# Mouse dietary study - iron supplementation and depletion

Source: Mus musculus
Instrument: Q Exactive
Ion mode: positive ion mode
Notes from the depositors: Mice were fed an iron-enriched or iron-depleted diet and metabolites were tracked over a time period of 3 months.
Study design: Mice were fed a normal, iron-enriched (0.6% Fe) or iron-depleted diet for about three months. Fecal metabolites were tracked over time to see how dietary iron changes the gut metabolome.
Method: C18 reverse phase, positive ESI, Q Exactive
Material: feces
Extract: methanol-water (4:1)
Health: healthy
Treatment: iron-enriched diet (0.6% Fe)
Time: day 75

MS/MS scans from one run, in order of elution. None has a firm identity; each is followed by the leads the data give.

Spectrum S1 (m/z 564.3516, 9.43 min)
564.353:100% "precursor"
89.060:14%
133.086:9%
546.350:4%
95.086:4% "C7H11+"
365.232:3%
99.081:3% "C6H11O+"
177.113:3%
81.071:3% "C6H9+"
270.018:2%
109.102:2% "C8H13+"
97.102:2% "C7H13+"
104.108:2% "C5H14NO+"
528.336:2% "C31H46NO6+ (loss of 2 H2O)"
87.045:2% "C4H7O2+"
222.111:2%
184.074:2% "C9H12O4+•"
194.958:2%
Identity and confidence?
Best ion formula, uncertain: C31H50NO8+. This scan alone may not settle the call.

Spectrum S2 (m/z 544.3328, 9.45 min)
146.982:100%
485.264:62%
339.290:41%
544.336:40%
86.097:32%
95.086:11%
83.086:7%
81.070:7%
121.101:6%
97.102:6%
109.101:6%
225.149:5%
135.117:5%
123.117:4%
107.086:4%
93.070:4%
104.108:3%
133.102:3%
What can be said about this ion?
Small ions: 121.101 C9H13+, 109.101 C8H13+, 97.102 C7H13+, 95.086 C7H11+, 86.097 C5H12N+, 83.086 C6H11+, 81.070 C6H9+. No confident formula. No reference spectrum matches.

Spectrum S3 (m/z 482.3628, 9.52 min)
104.107:100% "C5H14NO+"
482.360:26% "precursor"
184.073:14% "C5H15NO4P+"
86.097:11% "C5H12N+"
125.000:7% "C2H6O4P+"
327.289:2%
421.209:2%
What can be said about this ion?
Probably LPC O-16:0, C24H52NO6P, as [M+H]+.

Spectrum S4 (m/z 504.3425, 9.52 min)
445.269:100%
104.107:84% "C5H14NO+"
504.340:44% "precursor"
86.097:22% "C5H12N+"
146.982:9% "C2H5NaO4P+"
125.096:3%
81.071:3%
105.111:3%
486.320:3%
97.102:2%
109.101:2%
95.086:2%
444.256:2%
404.317:2%
107.086:2%
Annotation?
The ion is C24H52NNaO6P+. Likely class: Glycerophospholipids.

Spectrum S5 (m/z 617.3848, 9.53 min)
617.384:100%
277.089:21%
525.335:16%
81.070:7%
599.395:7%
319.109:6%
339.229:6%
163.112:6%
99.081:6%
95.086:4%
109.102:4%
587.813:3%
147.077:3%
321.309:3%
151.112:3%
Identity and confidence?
Small ions: 147.077 C5H11N2O3+, 109.102 C8H13+, 99.081 C6H11O+, 95.086 C7H11+, 81.070 C6H9+. No confident formula. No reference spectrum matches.

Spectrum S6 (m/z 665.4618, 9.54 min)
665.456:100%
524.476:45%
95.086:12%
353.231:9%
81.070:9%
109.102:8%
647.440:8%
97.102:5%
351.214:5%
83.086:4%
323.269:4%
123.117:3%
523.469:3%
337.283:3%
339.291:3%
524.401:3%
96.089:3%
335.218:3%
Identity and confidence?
Small ions: 123.117 C9H15+, 109.102 C8H13+, 97.102 C7H13+, 95.086 C7H11+, 83.086 C6H11+, 81.070 C6H9+. No confident formula. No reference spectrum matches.

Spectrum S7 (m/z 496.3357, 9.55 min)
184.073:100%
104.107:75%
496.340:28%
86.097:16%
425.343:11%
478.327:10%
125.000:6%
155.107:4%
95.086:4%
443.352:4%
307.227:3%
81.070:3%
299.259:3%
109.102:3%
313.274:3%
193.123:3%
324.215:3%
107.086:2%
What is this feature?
Mass differences fit H2O to 478.327. Small ions: 104.107 C5H14NO+, 86.097 C5H12N+. No confident formula. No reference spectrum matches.

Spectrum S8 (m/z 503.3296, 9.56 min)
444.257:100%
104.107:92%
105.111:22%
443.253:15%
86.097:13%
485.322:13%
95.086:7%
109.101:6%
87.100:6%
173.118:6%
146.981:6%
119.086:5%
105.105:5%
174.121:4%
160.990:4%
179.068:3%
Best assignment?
Best ion formula, uncertain: C24H50NNaO6P+. The selected precursor is its M+1 isotope peak.

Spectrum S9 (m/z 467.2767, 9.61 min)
313.274:100% "C19H37O3+"
155.010:46% "C3H8O5P+"
95.086:14% "C7H11+"
98.985:14% "H4O4P+"
449.267:13% "C22H42O7P+ (loss of H2O)"
81.071:9% "C6H9+"
85.102:8% "C6H13+"
109.102:8% "C8H13+"
83.086:7% "C6H11+"
97.102:6% "C7H13+"
137.000:5% "C3H6O4P+"
123.117:3%
239.237:3%
211.037:3%
431.315:2%
99.081:2%
Annotation?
Best ion formula, uncertain: C22H44O8P+.

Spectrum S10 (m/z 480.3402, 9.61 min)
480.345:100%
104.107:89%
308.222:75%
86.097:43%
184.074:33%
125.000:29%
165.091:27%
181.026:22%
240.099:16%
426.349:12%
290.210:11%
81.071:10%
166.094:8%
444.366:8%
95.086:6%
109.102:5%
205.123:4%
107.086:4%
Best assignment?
Small ions: 109.102 C8H13+, 104.107 C5H14NO+, 95.086 C7H11+, 86.097 C5H12N+, 81.071 C6H9+. No confident formula. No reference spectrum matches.

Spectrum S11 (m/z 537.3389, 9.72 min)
537.341:100% "precursor"
349.235:18% "C19H34NaO4+"
307.229:13% "C19H31O3+"
519.332:7% "C28H48NaO7+ (loss of H2O)"
95.086:7% "C7H11+"
335.222:7%
289.216:6% "C17H30NaO2+"
81.071:6% "C6H9+"
211.095:6% "C9H16NaO4+"
125.097:6% "C8H13O+"
97.102:5% "C7H13+"
343.225:4% "C20H32NaO3+"
109.102:4% "C8H13+"
107.086:4% "C8H11+"
99.081:4% "C6H11O+"
184.075:3%
83.086:3% "C6H11+"
105.071:3% "C8H9+"
Annotation?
Best ion formula, uncertain: C28H50NaO8+. This scan alone may not settle the call.

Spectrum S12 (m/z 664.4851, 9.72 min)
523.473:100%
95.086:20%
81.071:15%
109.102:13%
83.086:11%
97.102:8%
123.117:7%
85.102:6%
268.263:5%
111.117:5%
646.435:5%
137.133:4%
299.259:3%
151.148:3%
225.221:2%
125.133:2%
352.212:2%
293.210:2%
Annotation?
Small ions: 123.117 C9H15+, 111.117 C8H15+, 109.102 C8H13+, 97.102 C7H13+, 95.086 C7H11+, 85.102 C6H13+, 83.086 C6H11+, 81.071 C6H9+. No confident formula. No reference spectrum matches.

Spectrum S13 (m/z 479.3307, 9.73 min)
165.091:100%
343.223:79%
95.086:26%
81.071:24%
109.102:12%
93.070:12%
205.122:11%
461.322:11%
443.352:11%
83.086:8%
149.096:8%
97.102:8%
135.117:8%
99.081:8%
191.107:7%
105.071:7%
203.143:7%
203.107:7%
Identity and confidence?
Mass differences fit H2O to 461.322. Small ions: 135.117 C10H15+, 109.102 C8H13+, 105.071 C8H9+, 99.081 C6H11O+, 97.102 C7H13+, 95.086 C7H11+, 93.070 C7H9+, 83.086 C6H11+, 81.071 C6H9+. No confident formula. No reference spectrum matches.

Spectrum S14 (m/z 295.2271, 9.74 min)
277.216:100% "C18H29O2+ (loss of H2O)"
151.112:45% "C10H15O+"
93.070:36% "C7H9+"
95.050:29% "C6H7O+"
81.071:29% "C6H9+"
107.086:28% "C8H11+"
161.133:23% "C12H17+"
79.055:22% "C6H7+"
133.101:20% "C10H13+"
105.070:18% "C8H9+"
81.034:18% "C5H5O+"
147.117:17% "C11H15+"
95.086:17% "C7H11+"
135.117:14% "C10H15+"
121.101:13% "C9H13+"
149.133:13% "C11H17+"
91.055:13% "C7H7+"
109.102:12% "C8H13+"
Identity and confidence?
Ion C18H31O3+, likely [M+H]+ of C18H30O3; structure open. Likely class: Fatty Acyls.

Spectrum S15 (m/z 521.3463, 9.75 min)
521.348:100% "precursor"
349.235:52% "C19H34NaO4+"
297.167:18% "C14H26NaO5+"
503.337:5% "C28H48NaO6+ (loss of H2O)"
81.071:4% "C6H9+"
467.319:4%
331.226:4% "C19H32NaO3+"
485.327:3%
97.102:3% "C7H13+"
145.102:3% "C11H13+"
93.071:3% "C7H9+"
89.061:2%
109.102:2% "C8H13+"
133.087:2%
119.086:2%
79.055:2%
95.086:2%
125.097:2%
What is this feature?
Best ion formula, uncertain: C28H50NaO7+.

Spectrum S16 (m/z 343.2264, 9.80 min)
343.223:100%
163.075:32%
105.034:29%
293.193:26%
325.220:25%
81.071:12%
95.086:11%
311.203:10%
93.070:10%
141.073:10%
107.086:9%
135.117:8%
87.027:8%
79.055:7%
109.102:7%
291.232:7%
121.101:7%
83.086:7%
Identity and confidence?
Small ions: 135.117 C10H15+, 121.101 C9H13+, 109.102 C8H13+, 107.086 C8H11+, 95.086 C7H11+, 93.070 C7H9+, 83.086 C6H11+, 81.071 C6H9+, 79.055 C6H7+. No confident formula. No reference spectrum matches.

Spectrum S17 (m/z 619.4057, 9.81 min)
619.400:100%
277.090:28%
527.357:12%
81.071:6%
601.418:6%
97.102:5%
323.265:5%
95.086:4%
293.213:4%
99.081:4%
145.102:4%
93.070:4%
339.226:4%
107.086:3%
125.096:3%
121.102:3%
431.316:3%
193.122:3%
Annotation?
Small ions: 145.102 C11H13+, 125.096 C8H13O+, 121.102 C9H13+, 107.086 C8H11+, 99.081 C6H11O+, 97.102 C7H13+, 95.086 C7H11+, 93.070 C7H9+, 81.071 C6H9+. No confident formula. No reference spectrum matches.

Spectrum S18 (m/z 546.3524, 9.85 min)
104.108:100% "C5H14NO+"
487.280:57% "C23H45NaO7P+ (loss of C3H9N)"
546.353:21% "precursor"
146.982:20% "C2H5NaO4P+"
86.097:15% "C5H12N+"
341.305:10% "C21H41O3+"
95.086:3%
Best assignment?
Ion C26H54NNaO7P+, likely [M+Na]+ of C26H54NO7P; structure open. Likely class: Glycerophospholipids.

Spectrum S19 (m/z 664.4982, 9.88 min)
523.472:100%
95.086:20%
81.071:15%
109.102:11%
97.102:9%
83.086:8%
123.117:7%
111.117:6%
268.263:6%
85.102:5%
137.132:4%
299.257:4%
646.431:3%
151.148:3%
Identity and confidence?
Small ions: 123.117 C9H15+, 111.117 C8H15+, 109.102 C8H13+, 97.102 C7H13+, 95.086 C7H11+, 85.102 C6H13+, 83.086 C6H11+, 81.071 C6H9+. Candidate ion formulas, none certain: C35H70NO10+ (91% of fragment height). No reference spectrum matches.

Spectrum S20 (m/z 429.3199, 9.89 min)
429.319:100% "precursor"
149.096:55% "C10H13O+"
115.037:22% "C3H8NaO3+"
95.086:10% "C7H11+"
411.370:9%
159.117:6% "C12H15+"
81.070:6% "C6H9+"
161.133:4% "C12H17+"
105.071:4% "C8H9+"
133.102:4% "C10H13+"
109.102:4% "C8H13+"
119.086:4% "C9H11+"
411.319:3%
165.091:3% "C10H13O2+"
83.086:3% "C6H11+"
123.117:3% "C9H15+"
173.133:3% "C13H17+"
255.209:3%
What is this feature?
Best ion formula, uncertain: C22H46NaO6+. This scan alone may not settle the call.

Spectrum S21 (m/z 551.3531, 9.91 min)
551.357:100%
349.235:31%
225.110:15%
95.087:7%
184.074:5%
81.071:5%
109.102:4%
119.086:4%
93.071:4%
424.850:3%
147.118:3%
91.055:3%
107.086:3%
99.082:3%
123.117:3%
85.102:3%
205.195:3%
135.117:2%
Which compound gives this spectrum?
Small ions: 147.118 C11H15+, 135.117 C10H15+, 123.117 C9H15+, 119.086 C9H11+, 109.102 C8H13+, 107.086 C8H11+, 99.082 C6H11O+, 95.087 C7H11+, 93.071 C7H9+, 91.055 C7H7+, 85.102 C6H13+, 81.071 C6H9+. Candidate ion formulas, none certain: C26H51N2O10+ (85% of fragment height). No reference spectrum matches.

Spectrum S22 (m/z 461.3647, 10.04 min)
165.091:100% "C10H13O2+"
205.122:12% "C13H17O2+"
95.086:12% "C7H11+"
81.071:11% "C6H9+"
443.354:10% "C29H47O3+ (loss of H2O)"
109.102:8% "C8H13+"
163.112:7% "C11H15O+"
149.096:7% "C10H13O+"
177.091:7% "C11H13O2+"
191.107:5% "C12H15O2+"
123.117:5% "C9H15+"
425.343:3%
175.112:3%
137.096:3%
97.101:3%
119.086:2%
137.133:2%
83.086:2%
Best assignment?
[M+H]+ of C29H48O4; a weak lead is 13'-carboxy-alpha-tocopherol, Cc1c(C)c2c(c(C)c1O)CCC(C)(CCCC(C)CCCC(C)CCCC(C)C(=O)O)O2 or something close to it. Likely class: Prenol lipids.
Chance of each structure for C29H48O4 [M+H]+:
  56% 13'-carboxy-alpha-tocopherol, Cc1c(C)c2c(c(C)c1O)CCC(C)(CCCC(C)CCCC(C)CCCC(C)C(=O)O)O2
  44% none of these

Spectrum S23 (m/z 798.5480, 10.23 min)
538.520:100% "C34H68NO3+"
326.306:11% "C20H40NO2+"
520.509:10% "C34H66NO2+"
95.086:7% "C7H11+"
81.071:7% "C6H9+"
109.102:6% "C8H13+"
266.285:5% "C18H36N+"
308.295:5%
312.289:5%
84.045:4% "C4H6NO+"
83.086:3%
97.102:3%
284.295:3%
294.279:3%
123.117:2%
What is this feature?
Probably PI-Cer 34:0;O3, C40H80NO12P, as [M+H]+.

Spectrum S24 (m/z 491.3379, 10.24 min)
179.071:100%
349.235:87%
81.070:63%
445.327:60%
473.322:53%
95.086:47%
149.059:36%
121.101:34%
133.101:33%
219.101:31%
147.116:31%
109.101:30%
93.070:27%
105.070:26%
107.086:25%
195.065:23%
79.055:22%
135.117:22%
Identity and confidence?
Small ions: 135.117 C10H15+, 133.101 C10H13+, 121.101 C9H13+, 107.086 C8H11+, 105.070 C8H9+, 95.086 C7H11+, 93.070 C7H9+, 81.070 C6H9+, 79.055 C6H7+. No confident formula. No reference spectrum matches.

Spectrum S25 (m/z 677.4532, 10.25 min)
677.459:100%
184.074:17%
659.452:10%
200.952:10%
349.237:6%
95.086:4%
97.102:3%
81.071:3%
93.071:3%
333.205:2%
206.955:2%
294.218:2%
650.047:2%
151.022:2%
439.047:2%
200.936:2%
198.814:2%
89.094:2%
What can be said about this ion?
Small ions: 95.086 C7H11+, 93.071 C7H9+, 81.071 C6H9+. No confident formula. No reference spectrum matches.
